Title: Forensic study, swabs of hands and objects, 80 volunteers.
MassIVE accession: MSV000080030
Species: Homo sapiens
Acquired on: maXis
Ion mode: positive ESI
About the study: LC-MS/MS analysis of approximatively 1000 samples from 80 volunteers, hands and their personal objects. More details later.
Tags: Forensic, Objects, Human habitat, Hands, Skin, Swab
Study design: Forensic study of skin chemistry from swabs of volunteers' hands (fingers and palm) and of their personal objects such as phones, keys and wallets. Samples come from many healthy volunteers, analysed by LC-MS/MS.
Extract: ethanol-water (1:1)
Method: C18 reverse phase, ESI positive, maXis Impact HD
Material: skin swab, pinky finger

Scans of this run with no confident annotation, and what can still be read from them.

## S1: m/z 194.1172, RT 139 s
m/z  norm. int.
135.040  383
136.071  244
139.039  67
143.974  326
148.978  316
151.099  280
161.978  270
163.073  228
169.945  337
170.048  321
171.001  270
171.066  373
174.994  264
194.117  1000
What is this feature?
Best ion formula, uncertain: C11H16NO2+. Some main peaks are unassigned, so the spectrum may be mixed.

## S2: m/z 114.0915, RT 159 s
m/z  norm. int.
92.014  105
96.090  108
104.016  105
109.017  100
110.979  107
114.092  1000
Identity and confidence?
Best ion formula, uncertain: C6H12NO+. A better scan would help confirm this.

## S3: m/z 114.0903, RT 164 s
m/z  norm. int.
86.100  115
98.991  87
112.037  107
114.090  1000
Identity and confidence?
The ion is C6H12NO+. A better scan would help confirm this.

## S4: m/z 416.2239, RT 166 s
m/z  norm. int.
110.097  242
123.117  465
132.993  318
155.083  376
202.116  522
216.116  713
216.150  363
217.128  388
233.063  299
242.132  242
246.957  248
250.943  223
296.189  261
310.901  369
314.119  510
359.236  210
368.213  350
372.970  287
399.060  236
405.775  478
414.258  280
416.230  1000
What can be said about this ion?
By mass alone: 123.117 C9H15+, 110.097 C7H12N+.

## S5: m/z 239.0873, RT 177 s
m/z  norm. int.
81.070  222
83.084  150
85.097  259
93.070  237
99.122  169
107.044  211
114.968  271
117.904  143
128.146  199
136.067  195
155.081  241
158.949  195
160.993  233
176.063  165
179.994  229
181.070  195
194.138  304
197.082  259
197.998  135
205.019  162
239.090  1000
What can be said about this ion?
The ion is C10H16NaO5+. This ion alone may not settle the call. Some main peaks are unassigned, so the spectrum may be mixed.

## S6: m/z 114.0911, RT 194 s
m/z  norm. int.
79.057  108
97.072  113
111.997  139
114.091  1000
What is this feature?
The ion is C6H12NO+.

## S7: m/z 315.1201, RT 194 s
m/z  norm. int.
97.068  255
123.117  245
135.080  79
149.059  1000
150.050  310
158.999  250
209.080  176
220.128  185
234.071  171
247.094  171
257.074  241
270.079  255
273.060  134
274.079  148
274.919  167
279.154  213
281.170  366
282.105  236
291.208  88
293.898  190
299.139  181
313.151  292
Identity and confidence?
Best ion formula, uncertain: C18H19O5+. A better scan would help confirm this. Some main peaks are unassigned, so the spectrum may be mixed.

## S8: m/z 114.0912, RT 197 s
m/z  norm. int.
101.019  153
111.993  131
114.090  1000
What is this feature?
The ion is C6H12NO+. A better scan would help confirm this.

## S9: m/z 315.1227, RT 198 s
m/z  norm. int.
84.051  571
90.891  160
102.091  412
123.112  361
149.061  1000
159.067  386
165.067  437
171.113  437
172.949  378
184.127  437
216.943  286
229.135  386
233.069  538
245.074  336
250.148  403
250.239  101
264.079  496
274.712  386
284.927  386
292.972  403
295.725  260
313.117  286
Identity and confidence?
Best ion formula, uncertain: C18H19O5+. A better scan would help confirm this. Some main peaks are unassigned, so the spectrum may be mixed.

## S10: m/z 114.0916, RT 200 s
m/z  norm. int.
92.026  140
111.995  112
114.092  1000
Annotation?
The ion is C6H12NO+. A better scan would help confirm this.

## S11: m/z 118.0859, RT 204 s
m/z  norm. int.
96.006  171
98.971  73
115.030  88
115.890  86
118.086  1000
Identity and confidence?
Best ion formula, uncertain: C5H12NO2+.

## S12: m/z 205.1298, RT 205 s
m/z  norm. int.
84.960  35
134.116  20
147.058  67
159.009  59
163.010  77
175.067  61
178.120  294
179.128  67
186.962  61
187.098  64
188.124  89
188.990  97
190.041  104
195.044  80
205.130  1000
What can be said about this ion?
The ion is C10H18N2NaO+. This ion alone may not settle the call.

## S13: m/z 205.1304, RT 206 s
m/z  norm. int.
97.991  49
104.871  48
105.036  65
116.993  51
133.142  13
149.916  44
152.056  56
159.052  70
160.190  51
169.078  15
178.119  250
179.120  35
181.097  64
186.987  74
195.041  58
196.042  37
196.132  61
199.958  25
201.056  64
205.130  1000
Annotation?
The ion is C10H18N2NaO+. This ion alone may not settle the call.

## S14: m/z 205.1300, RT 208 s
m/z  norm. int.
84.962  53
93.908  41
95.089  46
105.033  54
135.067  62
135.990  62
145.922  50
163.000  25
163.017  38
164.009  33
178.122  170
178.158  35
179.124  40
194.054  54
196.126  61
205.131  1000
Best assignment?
The ion is C10H18N2NaO+. This ion alone may not settle the call.

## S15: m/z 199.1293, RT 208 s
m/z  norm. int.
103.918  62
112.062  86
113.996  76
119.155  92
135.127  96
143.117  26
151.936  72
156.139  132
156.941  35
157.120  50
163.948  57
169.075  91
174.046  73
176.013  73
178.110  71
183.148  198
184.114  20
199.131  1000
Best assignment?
Precursor loses C2H2O to 157.120.

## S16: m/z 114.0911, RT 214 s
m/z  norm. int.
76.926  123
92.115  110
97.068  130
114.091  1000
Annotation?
The ion is C6H12NO+.

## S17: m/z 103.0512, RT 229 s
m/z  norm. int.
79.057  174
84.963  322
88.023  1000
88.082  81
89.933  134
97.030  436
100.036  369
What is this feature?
Likely formula C3H6N2O2 ([M+H]+, ion C3H7N2O2+). Some main peaks are unassigned, so the spectrum may be mixed.

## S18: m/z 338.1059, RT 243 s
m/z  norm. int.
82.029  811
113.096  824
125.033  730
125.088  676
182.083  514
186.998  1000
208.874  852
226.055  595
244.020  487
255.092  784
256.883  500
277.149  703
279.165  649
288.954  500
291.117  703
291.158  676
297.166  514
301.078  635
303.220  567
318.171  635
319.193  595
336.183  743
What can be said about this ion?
By mass alone: 82.029 C4H4NO+.

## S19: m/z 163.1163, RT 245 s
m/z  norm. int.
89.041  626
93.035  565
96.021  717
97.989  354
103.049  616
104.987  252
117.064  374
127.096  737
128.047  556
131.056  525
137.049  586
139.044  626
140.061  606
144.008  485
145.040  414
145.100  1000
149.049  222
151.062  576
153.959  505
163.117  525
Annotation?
Precursor loses 2 H2O to 127.096. By mass alone: 103.049 C3H7N2O2+.

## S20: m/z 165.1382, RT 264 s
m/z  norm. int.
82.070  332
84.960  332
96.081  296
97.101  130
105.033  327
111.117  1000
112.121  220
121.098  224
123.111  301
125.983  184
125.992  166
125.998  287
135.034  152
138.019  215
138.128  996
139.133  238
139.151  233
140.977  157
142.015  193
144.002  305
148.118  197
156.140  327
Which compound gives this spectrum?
Best ion formula, uncertain: C10H17N2+. Some main peaks are unassigned, so the spectrum may be mixed.

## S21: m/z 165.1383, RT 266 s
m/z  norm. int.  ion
82.066  463  C5H8N+ (C5H9N lost)
83.058  96
84.959  90
93.070  122  C7H9+ (C3H8N2 lost)
96.080  289  C6H10N+ (C4H7N lost)
102.974  134
105.036  107
110.022  90
111.116  457  C8H15+ (C2H2N2 lost)
112.118  117
121.097  99
138.126  1000  C9H16N+ (HCN lost)
139.134  115
141.074  103
143.996  96
146.105  98
150.070  105
152.078  124
153.072  96
154.077  113
161.996  109
165.137  103  C10H17N2+ (precursor)
What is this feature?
Likely formula C10H16N2 ([M+H]+, ion C10H17N2+). A better scan would help confirm this. Estimated probability 0.80.
Candidates for C10H16N2 [M+H]+, with the chance of each: C1=C(C2=NCCCC2)CCCN1, p=13%; 2,5-diisocyano-2,4-dimethylhexane, [C-]#[N+]C(C)C(C)CC(C)(C)[N+]#[C-], p=7%; none of these, p=80%

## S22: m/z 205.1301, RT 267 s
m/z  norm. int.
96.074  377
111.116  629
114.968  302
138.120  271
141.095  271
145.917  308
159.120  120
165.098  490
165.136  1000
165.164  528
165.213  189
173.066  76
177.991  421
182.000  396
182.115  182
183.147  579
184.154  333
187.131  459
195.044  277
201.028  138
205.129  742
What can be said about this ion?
Best ion formula, uncertain: C10H18N2NaO+. This ion alone may not settle the call. Some main peaks are unassigned, so the spectrum may be mixed.
